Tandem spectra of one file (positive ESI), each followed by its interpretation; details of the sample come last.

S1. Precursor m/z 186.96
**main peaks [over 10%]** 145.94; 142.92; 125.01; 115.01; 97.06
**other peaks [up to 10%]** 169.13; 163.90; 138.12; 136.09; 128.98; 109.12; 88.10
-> Likely inorganic or metal-containing ion. This scan alone may not settle the call. It comes off at 25.1 min. Energy setting: 35.

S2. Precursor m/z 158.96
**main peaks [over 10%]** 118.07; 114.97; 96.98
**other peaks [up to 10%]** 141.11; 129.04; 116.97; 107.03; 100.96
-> Likely inorganic or metal-containing ion. It comes off at 25.3 min. Energy setting: 35.

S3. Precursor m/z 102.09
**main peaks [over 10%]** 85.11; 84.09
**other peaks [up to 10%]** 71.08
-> Best ion formula, uncertain: C5H12NO+. This scan alone may not settle the call. It comes off at 25.7 min. Energy setting: 35.

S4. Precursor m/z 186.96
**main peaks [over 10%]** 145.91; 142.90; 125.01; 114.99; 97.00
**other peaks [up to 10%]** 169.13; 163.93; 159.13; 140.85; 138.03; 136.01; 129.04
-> Likely inorganic or metal-containing ion. This scan alone may not settle the call. It comes off at 26.0 min. Energy setting: 35.

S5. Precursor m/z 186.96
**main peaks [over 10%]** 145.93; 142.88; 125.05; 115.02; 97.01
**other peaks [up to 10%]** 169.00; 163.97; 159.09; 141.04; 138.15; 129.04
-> Likely inorganic or metal-containing ion. This scan alone may not settle the call. It comes off at 25.9 min. Energy setting: 35.

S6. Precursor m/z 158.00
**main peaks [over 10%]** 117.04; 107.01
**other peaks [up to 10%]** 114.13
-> Likely inorganic or metal-containing ion. This scan alone may not settle the call. It comes off at 24.6 min. Energy setting: 35.

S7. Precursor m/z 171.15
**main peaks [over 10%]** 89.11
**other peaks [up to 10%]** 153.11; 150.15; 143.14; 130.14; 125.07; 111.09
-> Best ion formula, uncertain: C9H19N2O+. This scan alone may not settle the call. It comes off at 25.8 min. Energy setting: 35.

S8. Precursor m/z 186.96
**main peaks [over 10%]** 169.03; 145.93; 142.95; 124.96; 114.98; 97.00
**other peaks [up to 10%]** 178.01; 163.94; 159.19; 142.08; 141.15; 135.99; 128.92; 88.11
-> Likely inorganic or metal-containing ion. It comes off at 25.4 min. Energy setting: 35.

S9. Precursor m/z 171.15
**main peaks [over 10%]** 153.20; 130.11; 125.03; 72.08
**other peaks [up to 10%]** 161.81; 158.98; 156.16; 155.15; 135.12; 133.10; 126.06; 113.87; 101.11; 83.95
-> Best ion formula, uncertain: C9H19N2O+. This scan alone may not settle the call. It comes off at 25.9 min. Energy setting: 35.

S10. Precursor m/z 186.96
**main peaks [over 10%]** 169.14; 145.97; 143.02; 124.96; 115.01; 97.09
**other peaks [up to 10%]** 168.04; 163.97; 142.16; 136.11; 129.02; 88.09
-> Likely inorganic or metal-containing ion. This scan alone may not settle the call. It comes off at 25.8 min. Energy setting: 35.

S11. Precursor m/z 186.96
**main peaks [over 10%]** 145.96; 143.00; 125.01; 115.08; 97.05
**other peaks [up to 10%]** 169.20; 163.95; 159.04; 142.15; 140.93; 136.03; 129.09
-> Likely inorganic or metal-containing ion. This scan alone may not settle the call. It comes off at 26.0 min. Energy setting: 35.

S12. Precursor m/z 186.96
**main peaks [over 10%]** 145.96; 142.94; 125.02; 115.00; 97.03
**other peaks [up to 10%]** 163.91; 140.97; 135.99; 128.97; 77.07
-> Likely inorganic or metal-containing ion. This scan alone may not settle the call. It comes off at 25.9 min. Energy setting: 35.

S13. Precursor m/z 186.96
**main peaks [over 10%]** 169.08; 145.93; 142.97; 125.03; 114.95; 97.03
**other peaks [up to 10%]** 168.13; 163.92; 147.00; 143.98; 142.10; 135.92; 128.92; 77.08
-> Likely inorganic or metal-containing ion. This scan alone may not settle the call. It comes off at 25.2 min. Energy setting: 35.

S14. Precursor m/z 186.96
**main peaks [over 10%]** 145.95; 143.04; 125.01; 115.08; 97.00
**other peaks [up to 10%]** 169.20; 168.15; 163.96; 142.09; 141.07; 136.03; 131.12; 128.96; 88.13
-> Likely inorganic or metal-containing ion. This scan alone may not settle the call. It comes off at 26.1 min. Energy setting: 35.

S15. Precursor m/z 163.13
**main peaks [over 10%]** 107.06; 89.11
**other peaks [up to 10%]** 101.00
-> Ion formula C8H19O3+; adduct and structure open. This scan alone may not settle the call. It comes off at 26.1 min. Energy setting: 35.

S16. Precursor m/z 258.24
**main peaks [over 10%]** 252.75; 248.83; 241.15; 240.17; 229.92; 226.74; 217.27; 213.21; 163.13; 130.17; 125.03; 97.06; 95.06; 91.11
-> Best ion formula, uncertain: C15H32NO2+. It comes off at 25.0 min. Energy setting: 35.

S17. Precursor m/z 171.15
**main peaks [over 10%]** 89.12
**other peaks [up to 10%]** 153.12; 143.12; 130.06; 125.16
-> Best ion formula, uncertain: C9H19N2O+. This scan alone may not settle the call. It comes off at 25.9 min. Energy setting: 35.

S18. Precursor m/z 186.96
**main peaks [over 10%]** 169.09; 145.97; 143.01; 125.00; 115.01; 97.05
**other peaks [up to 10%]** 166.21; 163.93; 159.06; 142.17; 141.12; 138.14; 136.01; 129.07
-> Likely inorganic or metal-containing ion. This scan alone may not settle the call. It comes off at 25.1 min. Energy setting: 35.

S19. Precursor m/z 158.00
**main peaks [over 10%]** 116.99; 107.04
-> Likely inorganic or metal-containing ion. This scan alone may not settle the call. It comes off at 24.6 min. Energy setting: 35.

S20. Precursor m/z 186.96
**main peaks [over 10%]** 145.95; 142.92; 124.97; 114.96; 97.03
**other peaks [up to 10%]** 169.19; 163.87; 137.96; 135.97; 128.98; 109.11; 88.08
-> Likely inorganic or metal-containing ion. It comes off at 25.6 min. Energy setting: 35.

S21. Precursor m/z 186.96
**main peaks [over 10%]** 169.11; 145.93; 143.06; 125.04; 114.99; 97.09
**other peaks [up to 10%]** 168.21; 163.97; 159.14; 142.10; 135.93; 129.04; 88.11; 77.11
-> Likely inorganic or metal-containing ion. This scan alone may not settle the call. It comes off at 25.0 min. Energy setting: 35.

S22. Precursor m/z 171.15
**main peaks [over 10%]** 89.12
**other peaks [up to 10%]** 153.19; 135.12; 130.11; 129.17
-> Best ion formula, uncertain: C9H19N2O+. This scan alone may not settle the call. It comes off at 25.8 min. Energy setting: 35.

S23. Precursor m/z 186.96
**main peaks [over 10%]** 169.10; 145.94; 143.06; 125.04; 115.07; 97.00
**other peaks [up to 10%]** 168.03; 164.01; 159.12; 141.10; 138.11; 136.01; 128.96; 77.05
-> Likely inorganic or metal-containing ion. This scan alone may not settle the call. It comes off at 24.9 min. Energy setting: 35.

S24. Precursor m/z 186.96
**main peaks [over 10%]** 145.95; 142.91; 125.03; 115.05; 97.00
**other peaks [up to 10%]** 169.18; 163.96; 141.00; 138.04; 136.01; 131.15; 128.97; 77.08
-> Likely inorganic or metal-containing ion. This scan alone may not settle the call. It comes off at 25.1 min. Energy setting: 35.

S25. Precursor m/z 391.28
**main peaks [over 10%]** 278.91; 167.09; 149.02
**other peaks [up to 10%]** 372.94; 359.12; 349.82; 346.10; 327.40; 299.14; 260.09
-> Best ion formula, uncertain: C24H39O4+. It comes off at 25.8 min. Energy setting: 35.

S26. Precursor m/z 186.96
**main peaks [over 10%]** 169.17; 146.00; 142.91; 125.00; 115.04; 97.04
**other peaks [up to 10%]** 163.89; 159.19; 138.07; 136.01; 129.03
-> Likely inorganic or metal-containing ion. This scan alone may not settle the call. It comes off at 25.8 min. Energy setting: 35.

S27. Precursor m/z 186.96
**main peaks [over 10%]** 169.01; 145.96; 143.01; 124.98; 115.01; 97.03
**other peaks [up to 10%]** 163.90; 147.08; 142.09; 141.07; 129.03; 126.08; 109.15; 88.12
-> Likely inorganic or metal-containing ion. This scan alone may not settle the call. It comes off at 25.2 min. Energy setting: 35.

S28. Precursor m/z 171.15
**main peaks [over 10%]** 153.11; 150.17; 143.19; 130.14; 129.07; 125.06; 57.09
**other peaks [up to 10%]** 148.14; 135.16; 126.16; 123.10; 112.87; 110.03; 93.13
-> Best ion formula, uncertain: C9H19N2O+. This scan alone may not settle the call. It comes off at 25.7 min. Energy setting: 35.

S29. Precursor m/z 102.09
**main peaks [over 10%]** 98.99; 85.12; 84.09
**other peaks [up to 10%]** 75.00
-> Best ion formula, uncertain: C5H12NO+. This scan alone may not settle the call. It comes off at 25.9 min. Energy setting: 35.

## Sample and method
Listed for the study as a whole: Physcomitrium patens, blank sample
Mass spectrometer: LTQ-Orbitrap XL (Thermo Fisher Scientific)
Sample metadata: strain: Gransden; organism: Physcomitrium patens; treatment: control; tissue: gametophore
Study: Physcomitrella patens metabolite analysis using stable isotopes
